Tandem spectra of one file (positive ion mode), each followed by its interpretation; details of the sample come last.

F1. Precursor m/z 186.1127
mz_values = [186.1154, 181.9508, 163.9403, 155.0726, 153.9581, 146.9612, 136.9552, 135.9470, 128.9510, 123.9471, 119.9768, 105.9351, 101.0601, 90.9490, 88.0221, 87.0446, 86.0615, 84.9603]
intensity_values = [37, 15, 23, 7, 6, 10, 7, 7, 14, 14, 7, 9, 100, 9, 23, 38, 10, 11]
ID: Fragments: 101.0601 C5H9O2+, 87.0446 C4H7O2+. Best ion formula, uncertain: C9H16NO3+. Estimated probability 0.78. Eluted at 162 s.

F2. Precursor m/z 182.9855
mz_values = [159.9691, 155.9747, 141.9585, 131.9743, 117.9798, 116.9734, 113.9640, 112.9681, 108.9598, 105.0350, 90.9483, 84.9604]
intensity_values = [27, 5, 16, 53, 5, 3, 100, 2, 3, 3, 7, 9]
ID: Reads as inorganic or metal-containing ion. Estimated probability 0.80. Eluted at 162 s.

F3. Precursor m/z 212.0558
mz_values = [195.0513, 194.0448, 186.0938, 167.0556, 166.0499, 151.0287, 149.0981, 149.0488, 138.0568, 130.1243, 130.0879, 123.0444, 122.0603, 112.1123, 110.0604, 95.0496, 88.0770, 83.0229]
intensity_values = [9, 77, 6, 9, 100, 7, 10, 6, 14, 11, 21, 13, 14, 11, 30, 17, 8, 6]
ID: Mass differences fit H2O to 194.0448, CH2O2 to 166.0499, C2H2O3 to 138.0568. C9H10NO5+; most likely C9H9NO5 as [M+H]+. No structure assigned. A better scan would help confirm this. Estimated probability 0.89. Eluted at 162 s.
Possible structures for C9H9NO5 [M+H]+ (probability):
- DIMBOA, COc1ccc2c(c1)OC(O)C(=O)N2O: 0.26
- not listed: 0.74

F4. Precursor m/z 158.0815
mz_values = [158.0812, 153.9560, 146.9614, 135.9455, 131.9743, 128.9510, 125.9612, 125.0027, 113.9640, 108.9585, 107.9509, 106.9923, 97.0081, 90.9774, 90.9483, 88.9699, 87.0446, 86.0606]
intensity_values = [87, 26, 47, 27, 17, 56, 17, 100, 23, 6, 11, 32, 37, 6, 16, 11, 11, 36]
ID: Ion formula C7H12NO3+; adduct and structure open. Another ion of the same compound would help confirm this. Much of the strong signal is not assigned to this ion. Eluted at 163 s.

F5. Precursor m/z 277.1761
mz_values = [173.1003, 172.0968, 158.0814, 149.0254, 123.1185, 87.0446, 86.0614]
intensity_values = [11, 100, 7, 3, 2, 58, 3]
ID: Assigned ions: 172.0968 C8H14NO3+, 87.0446 C4H7O2+. Best ion formula, uncertain: C12H25N2O5+. Estimated probability 0.90. Eluted at 164 s.

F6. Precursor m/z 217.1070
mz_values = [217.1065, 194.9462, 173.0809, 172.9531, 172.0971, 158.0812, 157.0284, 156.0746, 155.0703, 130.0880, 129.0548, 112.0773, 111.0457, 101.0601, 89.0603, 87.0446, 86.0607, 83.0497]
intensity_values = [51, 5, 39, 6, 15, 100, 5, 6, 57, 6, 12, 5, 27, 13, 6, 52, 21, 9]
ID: Ion formula C10H17O5+; adduct and structure open. A better scan would help confirm this. Estimated probability 0.97. Eluted at 165 s.

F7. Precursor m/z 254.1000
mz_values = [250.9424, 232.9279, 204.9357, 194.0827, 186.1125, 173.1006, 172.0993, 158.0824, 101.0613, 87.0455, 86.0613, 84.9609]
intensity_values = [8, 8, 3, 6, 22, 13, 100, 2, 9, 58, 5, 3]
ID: Ion formula C10H17NNaO5+; adduct and structure open. Another ion of the same compound would help confirm this. Eluted at 167 s.

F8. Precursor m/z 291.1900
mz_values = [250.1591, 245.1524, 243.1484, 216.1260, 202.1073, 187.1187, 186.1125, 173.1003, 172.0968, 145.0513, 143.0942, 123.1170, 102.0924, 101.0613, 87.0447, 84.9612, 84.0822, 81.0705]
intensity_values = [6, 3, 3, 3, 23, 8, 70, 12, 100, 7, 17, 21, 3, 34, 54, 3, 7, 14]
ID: Small ions: 172.0968 C8H14NO3+, 123.1170 C9H15+, 87.0447 C4H7O2+, 81.0705 C6H9+. No formula scored well. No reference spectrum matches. Eluted at 167 s.

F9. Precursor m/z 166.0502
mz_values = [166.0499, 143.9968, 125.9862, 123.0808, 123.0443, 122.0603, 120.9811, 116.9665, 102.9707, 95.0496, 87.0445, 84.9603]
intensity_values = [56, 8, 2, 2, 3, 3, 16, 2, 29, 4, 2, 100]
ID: Probably not a sample metabolite as such: calcium adduct ion, CaC2H12N3O3+. Estimated probability 0.59. Eluted at 167 s.

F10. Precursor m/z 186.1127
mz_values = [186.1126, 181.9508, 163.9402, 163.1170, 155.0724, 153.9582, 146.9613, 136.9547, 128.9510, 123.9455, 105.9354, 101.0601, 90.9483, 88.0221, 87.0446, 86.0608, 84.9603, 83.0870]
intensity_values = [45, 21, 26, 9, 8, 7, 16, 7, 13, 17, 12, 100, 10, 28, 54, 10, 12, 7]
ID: Fragment formulas: 101.0601 C5H9O2+, 87.0446 C4H7O2+, 86.0608 C4H8NO+. Best ion formula, uncertain: C9H16NO3+. Estimated probability 0.78. Eluted at 167 s.

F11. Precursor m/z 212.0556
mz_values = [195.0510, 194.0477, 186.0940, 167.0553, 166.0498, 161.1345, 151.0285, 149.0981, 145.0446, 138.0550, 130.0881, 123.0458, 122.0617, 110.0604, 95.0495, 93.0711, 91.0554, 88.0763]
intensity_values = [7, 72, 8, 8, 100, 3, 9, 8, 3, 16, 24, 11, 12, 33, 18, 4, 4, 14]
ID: Mass differences fit CH2O2 to 166.0498, C2H2O3 to 138.0550. [M+H]+ of C9H9NO5; best candidate, uncertain: DIMBOA, COc1ccc2c(c1)OC(O)C(=O)N2O. Class: Benzoxazines. A better scan would help confirm this. Estimated probability 0.63. Eluted at 168 s.
Possible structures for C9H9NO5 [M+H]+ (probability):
- DIMBOA, COc1ccc2c(c1)OC(O)C(=O)N2O: 0.63
- N-hydroxy-N-(2-hydroxy-4-methoxyphenyl)-2-oxoacetamide, COc1ccc(N(O)C(=O)C=O)c(O)c1: 0.05
- 4-hydroxy-7-methoxy-4-oxido-1,4-benzoxazin-4-ium-2-ol, COc1ccc2c(c1)OC(O)=C[N+]2([O-])O: 0.04
- not listed: 0.28

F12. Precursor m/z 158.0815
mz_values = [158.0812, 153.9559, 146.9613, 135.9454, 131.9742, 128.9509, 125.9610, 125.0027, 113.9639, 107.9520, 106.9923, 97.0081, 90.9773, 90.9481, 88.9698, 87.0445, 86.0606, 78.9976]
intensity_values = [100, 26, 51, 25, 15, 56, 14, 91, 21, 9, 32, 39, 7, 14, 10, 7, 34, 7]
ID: Ion formula C7H12NO3+; adduct and structure open. Another ion of the same compound would help confirm this. Much of the strong signal is not assigned to this ion. Eluted at 169 s.

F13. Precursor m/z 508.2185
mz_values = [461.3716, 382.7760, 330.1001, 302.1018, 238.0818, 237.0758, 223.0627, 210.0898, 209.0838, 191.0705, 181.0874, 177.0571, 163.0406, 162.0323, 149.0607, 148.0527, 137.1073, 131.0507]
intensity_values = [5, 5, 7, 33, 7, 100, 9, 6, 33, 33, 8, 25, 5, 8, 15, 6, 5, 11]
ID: Fragment formulas: 237.0758 C12H13O5+, 191.0705 C11H11O3+, 149.0607 C9H9O2+. Best ion formula, uncertain: C25H34NO10+. Estimated probability 0.81. Eluted at 169 s.

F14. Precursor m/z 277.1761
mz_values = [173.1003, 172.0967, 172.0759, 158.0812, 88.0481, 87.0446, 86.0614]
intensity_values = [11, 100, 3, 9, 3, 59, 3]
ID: Best ion formula, uncertain: C12H25N2O5+. Estimated probability 0.90. Eluted at 170 s.

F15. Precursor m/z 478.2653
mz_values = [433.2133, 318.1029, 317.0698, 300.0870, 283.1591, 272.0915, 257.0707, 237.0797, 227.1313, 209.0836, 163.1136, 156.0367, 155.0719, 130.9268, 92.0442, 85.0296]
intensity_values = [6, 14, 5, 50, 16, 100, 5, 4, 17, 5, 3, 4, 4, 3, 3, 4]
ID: Best ion formula, uncertain: C22H40NO10+. Another ion of the same compound would help confirm this. Eluted at 170 s.

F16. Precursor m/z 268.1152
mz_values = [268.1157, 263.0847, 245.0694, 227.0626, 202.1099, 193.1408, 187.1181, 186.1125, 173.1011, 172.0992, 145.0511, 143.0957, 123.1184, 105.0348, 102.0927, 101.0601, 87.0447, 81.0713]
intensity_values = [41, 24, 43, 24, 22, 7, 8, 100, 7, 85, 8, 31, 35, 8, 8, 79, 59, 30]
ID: Best ion formula, uncertain: C11H19NNaO5+. Another ion of the same compound would help confirm this. Eluted at 170 s.

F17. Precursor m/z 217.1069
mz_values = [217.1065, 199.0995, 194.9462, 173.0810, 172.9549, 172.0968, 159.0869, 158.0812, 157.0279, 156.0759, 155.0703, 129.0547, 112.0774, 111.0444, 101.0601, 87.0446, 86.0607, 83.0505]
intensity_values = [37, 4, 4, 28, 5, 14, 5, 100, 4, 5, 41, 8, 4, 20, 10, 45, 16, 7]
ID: Ion formula C10H17O5+; adduct and structure open. A better scan would help confirm this. Estimated probability 0.97. Eluted at 171 s.

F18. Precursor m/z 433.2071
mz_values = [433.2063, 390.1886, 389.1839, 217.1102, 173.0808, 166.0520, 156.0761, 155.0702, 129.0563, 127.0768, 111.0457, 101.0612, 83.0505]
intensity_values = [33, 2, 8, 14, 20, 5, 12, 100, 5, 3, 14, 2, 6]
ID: [2M+H]+ of C10H16O5; best candidate, uncertain: Lactone G (AA-DEG), O=C1CCCCC(=O)OCCOCCO1. Another ion of the same compound would help confirm this. Estimated probability 0.58. Eluted at 172 s.

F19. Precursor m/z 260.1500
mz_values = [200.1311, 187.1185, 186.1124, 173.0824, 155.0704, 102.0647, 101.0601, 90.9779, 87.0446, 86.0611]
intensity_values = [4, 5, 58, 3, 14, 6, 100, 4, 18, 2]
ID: Small ions: 155.0704 C8H11O3+, 101.0601 C5H9O2+, 87.0446 C4H7O2+. Candidate ion formulas, none certain: C12H22NO5+ (54% of fragment height). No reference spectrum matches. Eluted at 172 s.

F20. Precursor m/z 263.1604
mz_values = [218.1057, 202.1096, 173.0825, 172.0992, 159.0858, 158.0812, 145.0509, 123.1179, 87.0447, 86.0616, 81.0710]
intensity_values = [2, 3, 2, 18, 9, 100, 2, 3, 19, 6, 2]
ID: Fragment formulas: 158.0812 C7H12NO3+, 87.0447 C4H7O2+. Best ion formula, uncertain: C11H23N2O5+. Estimated probability 0.80. Eluted at 172 s.
Possible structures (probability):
- NCCOCCOCCNC(=O)CCCC(=O)O as [M+H]+: 0.06
- 2-(butanoylamino)-5-ethoxy-5-oxopentanoic acid, CCCC(=O)NC(CCC(=O)OCC)C(=O)O as [M+NH4]+: 0.06
- not listed: 0.88

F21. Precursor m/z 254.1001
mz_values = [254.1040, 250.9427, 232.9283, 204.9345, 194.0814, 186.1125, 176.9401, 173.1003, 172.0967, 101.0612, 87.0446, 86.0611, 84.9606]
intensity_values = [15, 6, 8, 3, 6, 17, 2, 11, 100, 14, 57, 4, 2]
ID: C10H17NNaO5+; most likely C10H17NO5 as [M+Na]+. No structure assigned. Class: Carboxylic acids and derivatives. Another ion of the same compound would help confirm this. Estimated probability 0.85. Eluted at 172 s.

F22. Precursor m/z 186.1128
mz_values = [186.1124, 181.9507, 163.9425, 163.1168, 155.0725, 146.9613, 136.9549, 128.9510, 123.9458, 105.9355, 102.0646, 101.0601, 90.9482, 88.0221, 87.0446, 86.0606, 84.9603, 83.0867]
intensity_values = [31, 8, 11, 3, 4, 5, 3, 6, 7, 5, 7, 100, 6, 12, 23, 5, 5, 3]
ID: Fragments: 101.0601 C5H9O2+, 87.0446 C4H7O2+, 86.0606 C4H8NO+. Best ion formula, uncertain: C9H16NO3+. Estimated probability 0.78. Eluted at 173 s.

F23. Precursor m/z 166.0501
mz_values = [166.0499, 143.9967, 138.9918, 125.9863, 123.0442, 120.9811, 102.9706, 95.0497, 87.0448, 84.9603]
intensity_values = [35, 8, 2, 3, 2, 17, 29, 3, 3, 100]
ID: Probably not a sample metabolite as such: calcium adduct ion, CaC2H12N3O3+. Estimated probability 0.59. Eluted at 173 s.

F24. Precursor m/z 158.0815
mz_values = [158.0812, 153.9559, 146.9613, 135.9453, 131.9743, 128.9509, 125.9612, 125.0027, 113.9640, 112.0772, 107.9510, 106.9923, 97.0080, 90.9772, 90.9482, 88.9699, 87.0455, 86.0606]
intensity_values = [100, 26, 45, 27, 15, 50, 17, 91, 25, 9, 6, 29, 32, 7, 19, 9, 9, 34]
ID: Ion formula C7H12NO3+; adduct and structure open. Another ion of the same compound would help confirm this. Much of the strong signal is not assigned to this ion. Eluted at 174 s.

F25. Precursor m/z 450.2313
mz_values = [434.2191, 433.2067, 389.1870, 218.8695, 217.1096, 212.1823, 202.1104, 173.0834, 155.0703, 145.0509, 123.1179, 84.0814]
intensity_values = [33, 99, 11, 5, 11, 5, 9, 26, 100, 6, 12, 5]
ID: Mass differences fit NH3 to 433.2067. Fragments: 433.2067 C20H33O10+, 155.0703 C8H11O3+, 145.0509 C6H9O4+, 123.1179 C9H15+. Best ion formula, uncertain: C20H36NO10+. Estimated probability 0.88. Eluted at 175 s.

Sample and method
Species: Zea mays
MS platform: Q-Exactive
Method: Q-Exactive LC-MS/MS
Health: healthy
Dataset: 3D-Maize I
